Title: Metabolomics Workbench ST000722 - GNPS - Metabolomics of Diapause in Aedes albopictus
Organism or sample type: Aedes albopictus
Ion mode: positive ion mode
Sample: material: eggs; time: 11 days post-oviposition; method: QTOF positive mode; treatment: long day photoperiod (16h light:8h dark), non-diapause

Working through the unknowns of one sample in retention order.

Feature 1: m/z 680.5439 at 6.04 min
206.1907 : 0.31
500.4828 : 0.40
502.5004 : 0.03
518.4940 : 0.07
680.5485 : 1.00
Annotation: Probably HexCer 34:2;O2, C40H75NO8, as [M+H-H2O]+.
Peak assignments: 680.5485 precursor; 518.4940 C34H64NO2+; 502.5004 C34H64NO+; 500.4828 C34H62NO+; 206.1907 C14H24N+

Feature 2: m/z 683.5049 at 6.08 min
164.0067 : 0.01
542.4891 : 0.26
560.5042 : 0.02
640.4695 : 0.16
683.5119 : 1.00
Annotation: A weak lead: PE-Cer 34:1;O2, C36H73N2O6P, [M+Na]+.
Peak assignments: 683.5119 precursor; 640.4695 C34H68NNaO6P+ (C2H5N lost); 542.4891 C34H65NNaO2+

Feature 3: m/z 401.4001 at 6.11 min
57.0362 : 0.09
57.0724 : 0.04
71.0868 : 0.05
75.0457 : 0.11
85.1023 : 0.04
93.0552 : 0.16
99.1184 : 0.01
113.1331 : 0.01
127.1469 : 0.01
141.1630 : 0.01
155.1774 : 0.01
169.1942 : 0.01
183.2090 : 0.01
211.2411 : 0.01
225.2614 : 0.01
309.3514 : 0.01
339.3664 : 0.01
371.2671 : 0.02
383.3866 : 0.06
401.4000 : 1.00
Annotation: Composition C25H53O3+; not identified further. This ion alone may not settle the call.

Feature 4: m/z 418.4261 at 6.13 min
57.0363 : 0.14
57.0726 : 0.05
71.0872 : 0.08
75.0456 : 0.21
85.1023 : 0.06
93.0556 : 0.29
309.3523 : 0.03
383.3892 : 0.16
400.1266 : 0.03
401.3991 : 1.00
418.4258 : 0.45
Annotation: A weak lead: MG O-22:0, C25H52O3, [M+NH4]+.
Peak assignments: 418.4258 precursor; 401.3991 C25H53O3+ (NH3 lost); 383.3892 C25H51O2+ (H2O + NH3 lost); 93.0556 C3H9O3+; 85.1023 C6H13+

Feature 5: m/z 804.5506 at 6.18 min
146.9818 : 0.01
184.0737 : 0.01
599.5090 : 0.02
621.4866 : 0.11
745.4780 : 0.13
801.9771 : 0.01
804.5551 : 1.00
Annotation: Likely formula C44H80NO8P ([M+Na]+, ion C44H80NNaO8P+). Class: Glycerophospholipids.
Peak assignments: 804.5551 precursor; 745.4780 C41H71NaO8P+ (C3H9N lost); 599.5090 C34H73NaO4P+; 146.9818 C2H5NaO4P+

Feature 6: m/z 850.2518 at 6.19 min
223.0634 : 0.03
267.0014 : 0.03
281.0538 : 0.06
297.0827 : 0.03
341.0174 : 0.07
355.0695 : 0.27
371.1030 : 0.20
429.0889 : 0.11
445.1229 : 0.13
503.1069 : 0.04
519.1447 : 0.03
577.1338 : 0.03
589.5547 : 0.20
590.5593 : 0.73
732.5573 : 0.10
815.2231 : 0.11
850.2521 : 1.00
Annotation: Reads as siloxane background ion. This scan alone may not settle the call.

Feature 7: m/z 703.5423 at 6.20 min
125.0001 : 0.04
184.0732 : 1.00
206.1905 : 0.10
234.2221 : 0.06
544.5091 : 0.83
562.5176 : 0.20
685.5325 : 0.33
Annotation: Tentative composition C38H76N2O7P+. Class: Organic phosphoric acids and derivatives.
Peak assignments: 562.5176 C36H68NO3+; 544.5091 C36H66NO2+; 234.2221 C16H28N+; 206.1905 C14H24N+; 184.0732 C5H15NO4P+

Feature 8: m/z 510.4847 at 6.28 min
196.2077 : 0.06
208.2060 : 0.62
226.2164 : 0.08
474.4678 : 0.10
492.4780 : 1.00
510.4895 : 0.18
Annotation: Tentative composition C32H64NO3+. This scan alone may not settle the call.
Peak assignments: 510.4895 precursor; 492.4780 C32H62NO2+ (H2O lost); 474.4678 C32H60NO+ (2 H2O lost); 226.2164 C14H28NO+; 208.2060 C14H26N+

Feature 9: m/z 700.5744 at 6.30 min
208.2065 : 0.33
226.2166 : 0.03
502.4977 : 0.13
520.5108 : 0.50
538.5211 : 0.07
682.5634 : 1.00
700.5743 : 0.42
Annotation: Probably HexCer 34:1;O2, C40H77NO8, as [M+H]+.
Peak assignments: 700.5743 precursor; 682.5634 C40H76NO7+ (H2O lost); 538.5211 C34H68NO3+; 520.5108 C34H66NO2+; 502.4977 C34H64NO+; 208.2065 C14H26N+

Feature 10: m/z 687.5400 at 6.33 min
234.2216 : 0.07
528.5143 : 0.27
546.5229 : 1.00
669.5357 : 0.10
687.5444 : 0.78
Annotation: Probably PE-Cer 36:2;O2, C38H75N2O6P, as [M+H]+.
Peak assignments: 687.5444 precursor; 669.5357 C38H74N2O5P+ (H2O lost); 546.5229 C36H68NO2+; 528.5143 C36H66NO+; 234.2216 C16H28N+

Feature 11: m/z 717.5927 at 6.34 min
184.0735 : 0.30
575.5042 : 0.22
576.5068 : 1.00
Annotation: Composition C40H82N2O6P+; not identified further.

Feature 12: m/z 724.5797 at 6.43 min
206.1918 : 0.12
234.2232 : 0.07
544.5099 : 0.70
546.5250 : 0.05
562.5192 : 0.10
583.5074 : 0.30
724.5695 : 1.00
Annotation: Tentative composition C42H78NO8+. This scan alone may not settle the call.
Peak assignments: 724.5695 precursor; 583.5074 C39H67O3+; 562.5192 C36H68NO3+; 546.5250 C36H68NO2+; 544.5099 C36H66NO2+; 234.2232 C16H28N+

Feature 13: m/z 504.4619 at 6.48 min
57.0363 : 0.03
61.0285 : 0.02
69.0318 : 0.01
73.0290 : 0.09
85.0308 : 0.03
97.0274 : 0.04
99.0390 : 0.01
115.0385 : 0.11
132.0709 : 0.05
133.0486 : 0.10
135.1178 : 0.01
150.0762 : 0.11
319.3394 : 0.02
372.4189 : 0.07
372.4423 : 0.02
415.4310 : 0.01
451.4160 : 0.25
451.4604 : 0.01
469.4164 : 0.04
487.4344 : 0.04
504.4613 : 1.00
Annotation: Mass differences fit NH3 to 487.4344, C5H8O4 to 372.4189. Candidate ion formulas, none certain: C29H62NO5+, score 0.85. If right, neutral C29H58O5, [M+NH4]+. Under C29H62NO5+: main product ions: 487.4344 C29H59O5+, 451.4160 C29H55O3+, 150.0762 C5H12NO4+, 135.1178 C10H15+, 133.0486 C5H9O4+, 115.0385 C5H7O3+, 97.0274 C5H5O2+, 73.0290 C3H5O2+, 61.0285 C2H5O2+.

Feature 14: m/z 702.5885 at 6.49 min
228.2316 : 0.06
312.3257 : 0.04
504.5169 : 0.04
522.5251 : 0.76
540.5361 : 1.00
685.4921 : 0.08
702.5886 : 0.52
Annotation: Probably HexCer 34:0;O2, C40H79NO8, as [M+H]+.
Peak assignments: 702.5886 precursor; 540.5361 C34H70NO3+; 522.5251 C34H68NO2+; 312.3257 C20H42NO+; 228.2316 C14H30NO+

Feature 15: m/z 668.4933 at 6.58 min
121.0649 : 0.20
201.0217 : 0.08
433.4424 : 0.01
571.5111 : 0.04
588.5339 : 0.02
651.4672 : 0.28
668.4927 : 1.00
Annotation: Mass differences fit NH3 to 651.4672. Candidate ion formulas, none certain: C38H70NO6S+, score 0.10.

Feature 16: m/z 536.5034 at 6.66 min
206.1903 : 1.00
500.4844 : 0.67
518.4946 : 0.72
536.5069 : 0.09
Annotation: Probably Cer 34:2;O2, C34H65NO3, as [M+H]+.
Peak assignments: 536.5069 precursor; 518.4946 C34H64NO2+ (H2O lost); 500.4844 C34H62NO+ (2 H2O lost); 206.1903 C14H24N+

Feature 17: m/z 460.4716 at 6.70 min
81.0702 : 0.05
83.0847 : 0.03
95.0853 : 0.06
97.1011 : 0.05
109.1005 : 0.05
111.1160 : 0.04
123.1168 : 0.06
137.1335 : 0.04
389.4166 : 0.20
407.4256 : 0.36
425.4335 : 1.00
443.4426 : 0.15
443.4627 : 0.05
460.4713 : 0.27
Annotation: Likely formula C28H58O3 ([M+NH4]+, ion C28H62NO3+). Class: Fatty Acyls.
Peak assignments: 460.4713 precursor; 443.4426 C28H59O3+ (NH3 lost); 425.4335 C28H57O2+ (H2O + NH3 lost); 407.4256 C28H55O+ (2 H2O + NH3 lost); 389.4166 C28H53+ (H9NO3 lost); 123.1168 C9H15+; 109.1005 C8H13+; 97.1011 C7H13+; 95.0853 C7H11+; 81.0702 C6H9+
Chance of each structure for C28H58O3 [M+NH4]+: 9% OCCCCCCCCCCCCCCCCCCCCCCCCCCC(O)CO (in silico); 9% octacosane-1,3,27-triol, CC(O)CCCCCCCCCCCCCCCCCCCCCCCC(O)CCO; 82% other

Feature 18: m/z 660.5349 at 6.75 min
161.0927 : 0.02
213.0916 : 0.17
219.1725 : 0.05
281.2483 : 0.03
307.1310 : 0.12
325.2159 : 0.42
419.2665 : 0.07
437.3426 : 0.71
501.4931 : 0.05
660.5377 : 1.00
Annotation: Tentative composition C44H70NO3+.
Peak assignments: 660.5377 precursor; 437.3426 C30H45O2+; 325.2159 C22H29O2+; 307.1310 C20H19O3+; 219.1725 C15H23O+; 213.0916 C14H13O2+
Chance of each structure for C44H66O3 [M+NH4]+: 20% CC(C)(C)CC(C)(C)c1ccc(O)c(Cc2cc(C(C)(C)CC(C)(C)C)cc(Cc3cc(C(C)(C)CC(C)(C)C)ccc3O)c2O)c1; 3% 2,6-bis[(2-hydroxy-5-octylphenyl)methyl]-4-octylphenol, CCCCCCCCc1ccc(O)c(Cc2cc(CCCCCCCC)cc(Cc3cc(CCCCCCCC)ccc3O)c2O)c1; 3% CC(C)(C)CC(C)(C)c1ccc(OC(C)(Oc2ccc(C(C)(C)CC(C)(C)C)cc2)Oc2ccc(C(C)(C)CC(C)(C)C)cc2)cc1; 74% other

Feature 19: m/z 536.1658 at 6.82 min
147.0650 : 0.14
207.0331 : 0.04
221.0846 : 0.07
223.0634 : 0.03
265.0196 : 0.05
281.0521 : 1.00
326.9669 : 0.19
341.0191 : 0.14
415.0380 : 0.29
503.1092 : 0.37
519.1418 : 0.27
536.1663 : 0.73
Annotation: Reads as siloxane background ion.

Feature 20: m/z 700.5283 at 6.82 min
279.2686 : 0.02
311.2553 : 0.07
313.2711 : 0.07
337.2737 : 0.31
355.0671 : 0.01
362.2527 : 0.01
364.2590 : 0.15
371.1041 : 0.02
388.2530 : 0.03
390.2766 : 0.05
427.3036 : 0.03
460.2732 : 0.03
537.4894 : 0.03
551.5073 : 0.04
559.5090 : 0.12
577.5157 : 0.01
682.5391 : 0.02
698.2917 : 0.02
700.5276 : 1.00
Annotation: A weak lead: PE O-34:3, C39H74NO7P, [M+H]+.
Peak assignments: 700.5276 precursor; 577.5157 C37H69O4+; 559.5090 C37H67O3+; 551.5073 C38H65NO+•; 537.4894 C34H65O4+; 390.2766 C20H41NO4P+; 364.2590 C18H39NO4P+; 337.2737 C21H37O3+; 313.2711 C19H37O3+; 311.2553 C19H35O3+; 279.2686 C19H35O+

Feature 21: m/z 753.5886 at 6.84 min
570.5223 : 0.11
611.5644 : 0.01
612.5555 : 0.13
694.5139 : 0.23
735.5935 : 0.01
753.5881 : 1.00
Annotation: Likely formula C41H83N2O6P ([M+Na]+, ion C41H83N2NaO6P+). Class: Sphingolipids.
Peak assignments: 753.5881 precursor; 694.5139 C38H74NNaO6P+ (C3H9N lost)

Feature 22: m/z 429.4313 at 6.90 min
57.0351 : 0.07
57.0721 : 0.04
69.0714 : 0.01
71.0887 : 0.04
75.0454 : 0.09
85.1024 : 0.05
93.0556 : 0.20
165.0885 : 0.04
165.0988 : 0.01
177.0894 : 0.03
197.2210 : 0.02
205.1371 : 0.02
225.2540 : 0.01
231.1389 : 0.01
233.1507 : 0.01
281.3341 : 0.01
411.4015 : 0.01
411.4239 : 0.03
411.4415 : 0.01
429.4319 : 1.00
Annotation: Composition C27H57O3+; not identified further. This scan alone may not settle the call.
